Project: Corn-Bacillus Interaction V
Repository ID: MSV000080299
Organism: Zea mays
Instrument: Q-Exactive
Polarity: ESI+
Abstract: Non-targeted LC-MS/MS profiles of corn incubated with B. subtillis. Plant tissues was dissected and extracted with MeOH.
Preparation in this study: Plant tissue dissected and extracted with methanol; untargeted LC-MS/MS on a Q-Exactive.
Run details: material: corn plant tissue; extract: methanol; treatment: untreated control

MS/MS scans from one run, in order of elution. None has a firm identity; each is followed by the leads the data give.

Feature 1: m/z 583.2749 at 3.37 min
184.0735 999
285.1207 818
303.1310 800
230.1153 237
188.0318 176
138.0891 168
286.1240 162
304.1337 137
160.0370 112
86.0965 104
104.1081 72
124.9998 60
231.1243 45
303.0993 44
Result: Small ions: 104.1081 C5H14NO+, 86.0965 C5H12N+. No formula scored well. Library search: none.

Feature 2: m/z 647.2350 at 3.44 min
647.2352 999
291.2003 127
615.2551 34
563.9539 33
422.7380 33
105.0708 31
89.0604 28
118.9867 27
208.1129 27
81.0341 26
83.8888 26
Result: Tentatively Cannabisin D, COc1cc(C2c3cc(O)c(OC)cc3C=C(C(=O)NCCc3ccc(O)cc3)C2C(=O)NCCc2ccc(O)cc2)ccc1O or a related isomer (C36H36N2O8, [M+Na]+). This ion alone may not settle the call.
Fragment ions: 81.0341 = C5H5O+ | 105.0708 = C8H9+ | 208.1129 = C15H14N+ | 291.2003 = C21H25N+• | 647.2352 = C36H36N2NaO8+ (precursor)

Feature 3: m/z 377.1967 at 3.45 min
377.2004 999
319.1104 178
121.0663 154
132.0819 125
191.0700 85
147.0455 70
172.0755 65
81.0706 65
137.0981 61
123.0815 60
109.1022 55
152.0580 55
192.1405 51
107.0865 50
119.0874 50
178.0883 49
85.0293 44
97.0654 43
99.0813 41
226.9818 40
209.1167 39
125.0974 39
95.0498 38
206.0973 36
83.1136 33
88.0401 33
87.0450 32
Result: Small ions: 132.0819 C9H10N+, 123.0815 C8H11O+, 109.1022 C8H13+, 107.0865 C8H11+, 99.0813 C6H11O+, 97.0654 C6H9O+, 95.0498 C6H7O+, 88.0401 C3H6NO2+, 87.0450 C4H7O2+, 85.0293 C4H5O2+, 81.0706 C6H9+. No formula scored well. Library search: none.
